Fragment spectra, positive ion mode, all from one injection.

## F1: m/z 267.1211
mz: 267.120 I: 100 ann: C12H20NaO5+ (precursor), mz: 249.148 I: 14, mz: 249.112 I: 11, mz: 231.138 I: 6, mz: 209.117 I: 29 ann: C12H17O3+ loss of H3NaO2, mz: 207.102 I: 6 ann: C12H15O3+ loss of H5NaO2, mz: 191.106 I: 9 ann: C12H15O2+ loss of H5NaO3, mz: 189.127 I: 6, mz: 149.096 I: 5 ann: C10H13O+, mz: 125.059 I: 18 ann: C7H9O2+, mz: 123.080 I: 6, mz: 109.065 I: 6 ann: C7H9O+, mz: 107.085 I: 5 ann: C8H11+, mz: 99.044 I: 12 ann: C5H7O2+
Assignment: Ion C12H20NaO5+, likely [M+Na]+ of C12H20O5; structure open. Estimated probability 0.85. Observed at 2.0 min.

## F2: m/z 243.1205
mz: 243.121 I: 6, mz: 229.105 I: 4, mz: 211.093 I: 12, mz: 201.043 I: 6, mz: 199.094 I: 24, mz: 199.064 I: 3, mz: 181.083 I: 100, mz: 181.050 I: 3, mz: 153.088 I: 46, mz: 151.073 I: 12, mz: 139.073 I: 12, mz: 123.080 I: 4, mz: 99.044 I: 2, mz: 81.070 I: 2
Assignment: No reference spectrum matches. Tentative formulas, best first: C10H20NaO5+, score 0.08. Mass differences fit CH4O to 211.093. Observed at 2.1 min.

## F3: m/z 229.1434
mz: 211.086 I: 100, mz: 182.084 I: 21, mz: 180.068 I: 21, mz: 167.070 I: 16 ann: C9H11O3+ loss of C3H10O, mz: 165.090 I: 14 ann: C10H13O2+ loss of C2H8O2, mz: 151.112 I: 14 ann: C10H15O+ loss of C2H6O3, mz: 151.039 I: 14, mz: 147.080 I: 14 ann: C10H11O+ loss of C2H10O3, mz: 123.080 I: 19, mz: 109.101 I: 25 ann: C8H13+, mz: 109.065 I: 31 ann: C7H9O+, mz: 99.044 I: 50 ann: C5H7O2+, mz: 95.049 I: 38 ann: C6H7O+, mz: 81.070 I: 21 ann: C6H9+
Assignment: Ion C12H21O4+, likely [M+H]+ of C12H20O4; structure open. Estimated probability 0.91. Observed at 2.1 min.

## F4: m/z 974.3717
mz: 299.112 I: 3, mz: 281.102 I: 18 ann: C14H17O6+, mz: 263.091 I: 8 ann: C14H15O5+, mz: 251.091 I: 4 ann: C13H15O5+, mz: 227.091 I: 13 ann: C11H15O5+, mz: 209.081 I: 23 ann: C11H13O4+, mz: 197.080 I: 9 ann: C10H13O4+, mz: 194.057 I: 9, mz: 185.081 I: 100 ann: C9H13O4+, mz: 167.071 I: 7 ann: C9H11O3+, mz: 153.054 I: 15 ann: C8H9O3+, mz: 133.049 I: 5 ann: C5H9O4+, mz: 115.039 I: 6 ann: C5H7O3+, mz: 97.028 I: 6 ann: C5H5O2+
Assignment: Best ion formula, uncertain: C40H64NO26+. Estimated probability 0.67. Observed at 2.2 min.

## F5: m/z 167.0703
mz: 167.070 I: 100 ann: C9H11O3+ (precursor), mz: 149.096 I: 16, mz: 149.060 I: 13 ann: C9H9O2+ loss of H2O, mz: 139.075 I: 10 ann: C8H11O2+ loss of CO, mz: 125.096 I: 8, mz: 125.060 I: 7 ann: C7H9O2+ loss of C2H2O, mz: 121.101 I: 12, mz: 121.065 I: 9 ann: C8H9O+ loss of CH2O2, mz: 109.065 I: 26 ann: C7H9O+ loss of C2H2O2, mz: 107.086 I: 27, mz: 107.049 I: 7 ann: C7H7O+ loss of C2H4O2, mz: 93.070 I: 10 ann: C7H9+ loss of C2H2O3, mz: 81.070 I: 7 ann: C6H9+ loss of C3H2O3, mz: 79.054 I: 9 ann: C6H7+ loss of C3H4O3
Assignment: Ion C9H11O3+, likely [M+H]+ of C9H10O3; structure open. Estimated probability 0.81. Observed at 2.2 min.

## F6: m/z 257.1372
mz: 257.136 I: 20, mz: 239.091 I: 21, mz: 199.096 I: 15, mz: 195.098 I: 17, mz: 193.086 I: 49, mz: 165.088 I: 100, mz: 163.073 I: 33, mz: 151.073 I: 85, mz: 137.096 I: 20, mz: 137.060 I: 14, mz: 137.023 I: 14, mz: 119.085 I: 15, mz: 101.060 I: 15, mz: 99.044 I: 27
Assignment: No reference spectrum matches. No confident formula. Fragments with one fitting formula: 137.096 C9H13O+, 119.085 C9H11+, 101.060 C5H9O2+, 99.044 C5H7O2+. Observed at 2.3 min.

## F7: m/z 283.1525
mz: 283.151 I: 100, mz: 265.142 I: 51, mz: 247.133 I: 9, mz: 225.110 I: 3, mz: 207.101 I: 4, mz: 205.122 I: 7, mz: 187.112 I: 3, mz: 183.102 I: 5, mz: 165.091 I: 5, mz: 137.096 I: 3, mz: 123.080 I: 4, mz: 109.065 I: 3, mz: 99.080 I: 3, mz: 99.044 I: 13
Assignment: Best ion formula, uncertain: C13H24NaO5+. This scan alone may not settle the call. Observed at 2.3 min.

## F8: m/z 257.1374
mz: 257.137 I: 35 ann: C13H21O5+ (precursor), mz: 195.099 I: 20, mz: 193.086 I: 17 ann: C11H13O3+ loss of C2H8O2, mz: 165.089 I: 100, mz: 163.073 I: 22, mz: 151.073 I: 71, mz: 139.073 I: 85, mz: 137.096 I: 44 ann: C9H13O+, mz: 137.060 I: 20 ann: C8H9O2+, mz: 123.080 I: 16, mz: 119.086 I: 38 ann: C9H11+, mz: 111.081 I: 18 ann: C7H11O+, mz: 99.044 I: 42 ann: C5H7O2+, mz: 95.086 I: 20 ann: C7H11+
Assignment: Ion C13H21O5+, likely [M+H]+ of C13H20O5; structure open. This scan alone may not settle the call. Estimated probability 0.75. Observed at 2.4 min.

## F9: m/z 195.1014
mz: 195.102 I: 73 ann: C11H15O3+ (precursor), mz: 177.091 I: 28 ann: C11H13O2+ loss of H2O, mz: 167.070 I: 12 ann: C9H11O3+ loss of C2H4, mz: 165.088 I: 100, mz: 163.075 I: 18 ann: C10H11O2+ loss of CH4O, mz: 153.091 I: 22 ann: C9H13O2+ loss of C2H2O, mz: 149.096 I: 22 ann: C10H13O+ loss of CH2O2, mz: 138.066 I: 10, mz: 137.096 I: 19 ann: C9H13O+ loss of C2H2O2, mz: 135.080 I: 58, mz: 131.086 I: 11 ann: C10H11+ loss of CH2O2 + H2O, mz: 107.085 I: 17 ann: C8H11+ loss of C3H4O3, mz: 107.049 I: 28 ann: C7H7O+ loss of C4H8O2, mz: 93.070 I: 16 ann: C7H9+
Assignment: Ion formula C11H15O3+; adduct and structure open. Estimated probability 0.98. Observed at 2.4 min.

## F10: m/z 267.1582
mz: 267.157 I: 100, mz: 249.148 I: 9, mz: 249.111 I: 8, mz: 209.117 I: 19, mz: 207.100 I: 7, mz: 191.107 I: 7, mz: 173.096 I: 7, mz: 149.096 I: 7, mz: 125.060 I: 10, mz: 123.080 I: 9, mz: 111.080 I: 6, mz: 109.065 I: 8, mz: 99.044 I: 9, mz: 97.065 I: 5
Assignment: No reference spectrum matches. Tentative formulas, best first: C15H23O4+, score 0.78. Under C15H23O4+: main product ions: 249.148 C15H21O3+, 209.117 C12H17O3+, 191.107 C12H15O2+, 173.096 C12H13O+, 149.096 C10H13O+, 125.060 C7H9O2+, 111.080 C7H11O+, 109.065 C7H9O+, 99.044 C5H7O2+, 97.065 C6H9O+. Mass differences fit H2O to 249.148. Observed at 2.4 min.

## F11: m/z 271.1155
mz: 271.116 I: 100 ann: C11H20NaO6+ (precursor), mz: 227.090 I: 10 ann: C9H16NaO5+ loss of C2H4O, mz: 211.076 I: 11, mz: 209.078 I: 16 ann: C9H14NaO4+ loss of C2H6O2, mz: 193.065 I: 5, mz: 183.081 I: 8, mz: 183.066 I: 5 ann: C9H11O4+ loss of C2H9NaO2, mz: 181.084 I: 7 ann: C8H14NaO3+ loss of C3H6O3, mz: 179.070 I: 14 ann: C10H11O3+ loss of CH9NaO3, mz: 165.088 I: 15 ann: C8H14NaO2+, mz: 165.070 I: 10, mz: 153.088 I: 9 ann: C7H14NaO2+, mz: 151.074 I: 10 ann: C7H12NaO2+, mz: 99.044 I: 5 ann: C5H7O2+
Assignment: Best ion formula, uncertain: C11H20NaO6+. This ion alone may not settle the call. Estimated probability 0.64. Observed at 2.5 min.

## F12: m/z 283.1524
mz: 283.152 I: 100 ann: C13H24NaO5+ (precursor), mz: 265.142 I: 47 ann: C13H22NaO4+ loss of H2O, mz: 247.133 I: 12, mz: 229.122 I: 4, mz: 207.102 I: 7, mz: 205.122 I: 6 ann: C13H17O2+ loss of H7NaO3, mz: 189.091 I: 3, mz: 167.070 I: 5, mz: 165.090 I: 4, mz: 123.078 I: 4, mz: 109.063 I: 3 ann: C5H10NaO+, mz: 99.079 I: 5, mz: 99.042 I: 10 ann: C3H8NaO2+, mz: 95.047 I: 7 ann: C4H8NaO+
Assignment: Best ion formula, uncertain: C13H24NaO5+. This scan alone may not settle the call. Estimated probability 0.78. Observed at 2.5 min.

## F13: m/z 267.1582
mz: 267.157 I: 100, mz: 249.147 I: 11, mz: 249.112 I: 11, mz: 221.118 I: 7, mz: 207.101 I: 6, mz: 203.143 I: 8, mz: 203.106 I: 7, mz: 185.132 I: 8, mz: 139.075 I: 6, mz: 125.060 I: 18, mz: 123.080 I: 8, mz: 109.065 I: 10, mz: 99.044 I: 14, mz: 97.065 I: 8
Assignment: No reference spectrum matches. No confident formula. Mass differences fit H2O to 249.147, CH2O2 + H2O to 203.143. Fragments with one fitting formula: 139.075 C8H11O2+, 125.060 C7H9O2+, 109.065 C7H9O+, 99.044 C5H7O2+, 97.065 C6H9O+. Observed at 2.6 min.

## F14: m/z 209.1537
mz: 209.154 I: 65 ann: C13H21O2+ (precursor), mz: 191.143 I: 28 ann: C13H19O+ loss of H2O, mz: 177.055 I: 51, mz: 173.133 I: 26 ann: C13H17+ loss of 2 H2O, mz: 151.112 I: 100 ann: C10H15O+ loss of C3H6O, mz: 149.133 I: 24 ann: C11H17+ loss of C2H4O2, mz: 149.060 I: 25, mz: 133.101 I: 46 ann: C10H13+ loss of C3H8O2, mz: 123.080 I: 95, mz: 121.101 I: 25, mz: 109.065 I: 23 ann: C7H9O+, mz: 107.086 I: 30 ann: C8H11+, mz: 99.044 I: 46 ann: C5H7O2+, mz: 93.070 I: 28 ann: C7H9+
Assignment: Ion C13H21O2+, likely [M+H]+ of C13H20O2; structure open. Estimated probability 0.77. Observed at 2.6 min.
Chance of each structure for C13H20O2 [M+H]+: CC(=O)C=CC12OC1(C)CCCC2(C)C 22%; 3,5,5-trimethyl-4-(3-oxobutyl)cyclohex-2-en-1-one, CC(=O)CCC1C(C)=CC(=O)CC1(C)C 9%; something else 69%

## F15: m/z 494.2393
mz: 297.149 I: 42 ann: C19H21O3+, mz: 279.138 I: 100, mz: 253.122 I: 8 ann: C17H17O2+, mz: 237.091 I: 24 ann: C16H13O2+, mz: 225.091 I: 18 ann: C15H13O2+, mz: 211.075 I: 28 ann: C14H11O2+, mz: 199.075 I: 11 ann: C13H11O2+, mz: 177.091 I: 10 ann: C11H13O2+, mz: 133.065 I: 48 ann: C9H9O+, mz: 132.057 I: 7, mz: 131.049 I: 22 ann: C9H7O+, mz: 107.049 I: 16 ann: C7H7O+, mz: 97.028 I: 9 ann: C5H5O2+, mz: 85.029 I: 27 ann: C4H5O2+
Assignment: Ion C25H36NO9+, likely [M+NH4]+ of C25H32O9; structure open. Estimated probability 0.99. Observed at 2.6 min.
Chance of each structure for C25H32O9 [M+NH4]+: OCC1OC(Oc2ccc3cc2Oc2ccc(cc2)CCC(O)CC(O)CC3)C(O)C(O)C1O (in silico) 10%; something else 90%

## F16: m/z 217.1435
mz: 217.143 I: 99 ann: C11H21O4+ (precursor), mz: 143.107 I: 6 ann: C8H15O2+ loss of C3H6O2, mz: 125.096 I: 54, mz: 107.086 I: 40 ann: C8H11+, mz: 101.096 I: 3, mz: 97.101 I: 100 ann: C7H13+, mz: 83.086 I: 36 ann: C6H11+, mz: 83.049 I: 7 ann: C5H7O+, mz: 81.070 I: 21 ann: C6H9+, mz: 79.054 I: 41 ann: C6H7+
Assignment: A weak lead: MG 8:0;O, C11H22O5, [M+H-H2O]+. Estimated probability 0.70. Observed at 2.6 min.

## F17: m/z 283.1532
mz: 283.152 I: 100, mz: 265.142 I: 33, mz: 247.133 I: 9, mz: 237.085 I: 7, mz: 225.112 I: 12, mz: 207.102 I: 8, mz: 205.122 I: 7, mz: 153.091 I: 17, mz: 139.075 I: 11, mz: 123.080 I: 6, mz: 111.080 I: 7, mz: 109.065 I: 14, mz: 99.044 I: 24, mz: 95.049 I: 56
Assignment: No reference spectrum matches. No confident formula. Mass differences fit H2O to 265.142, 2 H2O to 247.133. Fragments with one fitting formula: 111.080 C7H11O+, 109.065 C7H9O+, 99.044 C5H7O2+, 95.049 C6H7O+. Observed at 2.7 min.

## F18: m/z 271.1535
mz: 235.132 I: 30 ann: C14H19O3+ loss of 2 H2O, mz: 217.122 I: 21 ann: C14H17O2+ loss of 3 H2O, mz: 211.075 I: 47, mz: 195.101 I: 24 ann: C11H15O3+ loss of C3H8O2, mz: 193.122 I: 30 ann: C12H17O2+ loss of C2H6O3, mz: 183.080 I: 35 ann: C13H11O+ loss of CH12O4, mz: 165.089 I: 38, mz: 165.070 I: 46, mz: 159.081 I: 35 ann: C11H11O+, mz: 135.080 I: 32, mz: 125.096 I: 100, mz: 123.081 I: 21, mz: 109.065 I: 22 ann: C7H9O+, mz: 99.044 I: 47 ann: C5H7O2+
Assignment: Ion C14H23O5+, likely [M+H]+ of C14H22O5; structure open. Estimated probability 0.81. Observed at 2.7 min.

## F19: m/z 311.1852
mz: 311.183 I: 100 ann: C17H27O5+ (precursor), mz: 293.136 I: 61, mz: 275.164 I: 14 ann: C17H23O3+ loss of 2 H2O, mz: 251.127 I: 13, mz: 249.146 I: 20, mz: 247.117 I: 13, mz: 208.170 I: 14, mz: 149.096 I: 14 ann: C10H13O+, mz: 125.096 I: 20, mz: 125.060 I: 13 ann: C7H9O2+, mz: 123.080 I: 19, mz: 109.065 I: 18 ann: C7H9O+, mz: 107.085 I: 15 ann: C8H11+, mz: 99.044 I: 18 ann: C5H7O2+
Assignment: Best ion formula, uncertain: C17H27O5+. This scan alone may not settle the call. Estimated probability 0.85. Observed at 2.8 min.

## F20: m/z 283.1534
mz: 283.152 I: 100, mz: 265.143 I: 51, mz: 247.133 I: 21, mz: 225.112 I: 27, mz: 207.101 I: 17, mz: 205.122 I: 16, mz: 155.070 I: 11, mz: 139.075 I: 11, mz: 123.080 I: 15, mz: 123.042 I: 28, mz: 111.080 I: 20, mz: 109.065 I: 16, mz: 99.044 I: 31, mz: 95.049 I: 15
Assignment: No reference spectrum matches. No confident formula. Mass differences fit H2O to 265.143, 2 H2O to 247.133. Fragments with one fitting formula: 155.070 C8H11O3+, 111.080 C7H11O+, 109.065 C7H9O+, 99.044 C5H7O2+, 95.049 C6H7O+. Observed at 2.8 min.

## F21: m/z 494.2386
mz: 297.148 I: 47 ann: C19H21O3+, mz: 279.138 I: 100, mz: 261.127 I: 28 ann: C19H17O+, mz: 251.143 I: 6 ann: C18H19O+, mz: 251.107 I: 7 ann: C17H15O2+, mz: 250.099 I: 3, mz: 237.091 I: 41 ann: C16H13O2+, mz: 233.096 I: 3, mz: 225.092 I: 4, mz: 223.111 I: 9, mz: 223.076 I: 13 ann: C15H11O2+, mz: 221.096 I: 4 ann: C16H13O+, mz: 211.075 I: 13 ann: C14H11O2+, mz: 199.076 I: 5 ann: C13H11O2+
Assignment: Ion formula C25H36NO9+; adduct and structure open. Estimated probability 1.00. Observed at 2.8 min.

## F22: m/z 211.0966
mz: 211.096 I: 5 ann: C11H15O4+ (precursor), mz: 193.122 I: 5, mz: 181.086 I: 30 ann: C10H13O3+ loss of CH2O, mz: 167.070 I: 100 ann: C9H11O3+ loss of C2H4O, mz: 166.062 I: 5, mz: 161.060 I: 4 ann: C10H9O2+ loss of CH6O2, mz: 149.060 I: 35 ann: C9H9O2+ loss of C2H6O2, mz: 125.060 I: 7 ann: C7H9O2+ loss of C4H6O2, mz: 123.080 I: 4, mz: 121.065 I: 16 ann: C8H9O+ loss of C3H6O3, mz: 105.070 I: 5 ann: C8H9+, mz: 95.085 I: 5 ann: C7H11+, mz: 93.070 I: 9 ann: C7H9+, mz: 91.054 I: 5 ann: C7H7+
Assignment: Ion formula C11H15O4+; adduct and structure open. This scan alone may not settle the call. Estimated probability 0.98. Observed at 2.9 min.

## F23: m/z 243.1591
mz: 207.101 I: 10, mz: 179.106 I: 8 ann: C11H15O2+ loss of C2H8O2, mz: 169.086 I: 6 ann: C9H13O3+ loss of C4H10O, mz: 161.096 I: 9 ann: C11H13O+ loss of C2H10O3, mz: 151.075 I: 35, mz: 141.091 I: 11 ann: C8H13O2+, mz: 123.080 I: 100, mz: 105.070 I: 13 ann: C8H9+, mz: 95.085 I: 79 ann: C7H11+, mz: 95.049 I: 7 ann: C6H7O+, mz: 93.070 I: 7 ann: C7H9+, mz: 87.008 I: 19 ann: C3H3O3+, mz: 81.070 I: 48 ann: C6H9+, mz: 79.054 I: 14 ann: C6H7+
Assignment: Ion C13H23O4+, likely [M+H]+ of C13H22O4; structure open. Estimated probability 0.86. Observed at 2.9 min.

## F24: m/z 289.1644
mz: 289.165 I: 38 ann: C14H25O6+ (precursor), mz: 215.128 I: 18 ann: C11H19O4+ loss of C3H6O2, mz: 179.107 I: 25 ann: C11H15O2+, mz: 161.096 I: 36 ann: C11H13O+, mz: 151.112 I: 47 ann: C10H15O+, mz: 143.085 I: 11 ann: C11H11+, mz: 133.101 I: 100 ann: C10H13+, mz: 119.086 I: 8 ann: C9H11+, mz: 109.101 I: 27 ann: C8H13+, mz: 107.086 I: 12 ann: C8H11+, mz: 105.070 I: 15 ann: C8H9+, mz: 93.070 I: 8 ann: C7H9+, mz: 91.054 I: 26 ann: C7H7+, mz: 81.070 I: 8 ann: C6H9+
Assignment: A weak lead: MG 11:2;O2, C14H24O6, [M+H]+. Estimated probability 0.57. Observed at 3.0 min.

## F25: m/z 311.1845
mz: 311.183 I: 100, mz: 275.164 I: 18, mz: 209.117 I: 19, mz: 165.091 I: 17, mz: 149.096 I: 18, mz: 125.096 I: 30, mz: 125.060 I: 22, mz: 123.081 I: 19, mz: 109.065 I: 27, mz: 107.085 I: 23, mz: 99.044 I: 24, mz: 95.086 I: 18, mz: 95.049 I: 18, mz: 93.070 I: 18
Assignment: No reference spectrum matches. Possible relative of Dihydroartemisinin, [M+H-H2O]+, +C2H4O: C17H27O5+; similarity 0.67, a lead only. Tentative formulas, best first: C17H27O5+, score 0.88. Under C17H27O5+: peaks explained: 275.164 C17H23O3+, 209.117 C12H17O3+, 165.091 C10H13O2+, 149.096 C10H13O+, 125.060 C7H9O2+, 109.065 C7H9O+, 107.085 C8H11+, 99.044 C5H7O2+, 95.086 C7H11+, 95.049 C6H7O+, 93.070 C7H9+. Mass differences fit 2 H2O to 275.164. Observed at 3.0 min.

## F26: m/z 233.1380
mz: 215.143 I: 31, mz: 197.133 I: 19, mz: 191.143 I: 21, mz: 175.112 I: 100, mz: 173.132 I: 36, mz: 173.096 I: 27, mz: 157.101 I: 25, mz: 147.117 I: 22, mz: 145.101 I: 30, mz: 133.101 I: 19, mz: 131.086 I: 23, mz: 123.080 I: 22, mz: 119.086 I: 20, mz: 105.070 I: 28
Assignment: Ion formula C11H21O5+; adduct and structure open. This ion alone may not settle the call. Observed at 3.1 min.

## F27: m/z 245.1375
mz: 245.139 I: 84 ann: C12H21O5+ (precursor), mz: 227.128 I: 29 ann: C12H19O4+ loss of H2O, mz: 163.112 I: 46 ann: C11H15O+ loss of CH6O4, mz: 153.066 I: 100, mz: 143.070 I: 70 ann: C7H11O3+, mz: 139.112 I: 41 ann: C9H15O+, mz: 125.096 I: 47, mz: 125.071 I: 63, mz: 121.101 I: 72, mz: 114.055 I: 27, mz: 107.085 I: 28 ann: C8H11+, mz: 97.101 I: 29 ann: C7H13+, mz: 97.065 I: 35 ann: C6H9O+, mz: 79.054 I: 37 ann: C6H7+
Assignment: Best ion formula, uncertain: C12H21O5+. Estimated probability 0.51. Observed at 3.2 min.

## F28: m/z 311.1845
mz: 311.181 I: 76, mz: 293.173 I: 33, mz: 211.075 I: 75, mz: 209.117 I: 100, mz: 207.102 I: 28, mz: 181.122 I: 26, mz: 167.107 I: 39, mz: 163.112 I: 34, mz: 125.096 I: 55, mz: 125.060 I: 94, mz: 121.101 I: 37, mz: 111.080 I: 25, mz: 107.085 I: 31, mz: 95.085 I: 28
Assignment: Reads as calcium adduct ion (CaC11H31N2O5+). Estimated probability 0.59. Observed at 3.2 min.

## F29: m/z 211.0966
mz: 193.122 I: 43, mz: 193.085 I: 33 ann: C11H13O3+ loss of H2O, mz: 179.070 I: 54 ann: C10H11O3+ loss of CH4O, mz: 149.060 I: 88 ann: C9H9O2+ loss of C2H6O2, mz: 133.101 I: 32 ann: C10H13+ loss of CH2O4, mz: 123.080 I: 33, mz: 119.086 I: 40 ann: C9H11+ loss of C2H4O4, mz: 109.065 I: 34 ann: C7H9O+, mz: 105.070 I: 38 ann: C8H9+, mz: 105.034 I: 60 ann: C7H5O+, mz: 99.044 I: 100 ann: C5H7O2+, mz: 95.086 I: 34 ann: C7H11+, mz: 95.049 I: 36 ann: C6H7O+, mz: 93.070 I: 37 ann: C7H9+
Assignment: Tentatively 2-(2-Hydroxyethoxy)ethyl benzoate, O=C(OCCOCCO)c1ccccc1 (C11H14O4, [M+H]+). Estimated probability 0.53. Observed at 3.3 min.
Chance of each structure for C11H14O4 [M+H]+: 2-(2-Hydroxyethoxy)ethyl benzoate, O=C(OCCOCCO)c1ccccc1 53%; something else 47%

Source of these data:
Species named by the depositors: Homo sapiens
MS platform: Q Exactive
Material: surface swab
Extract: ethanol
Setting: house
Study: Homechem LCMS data
MassIVE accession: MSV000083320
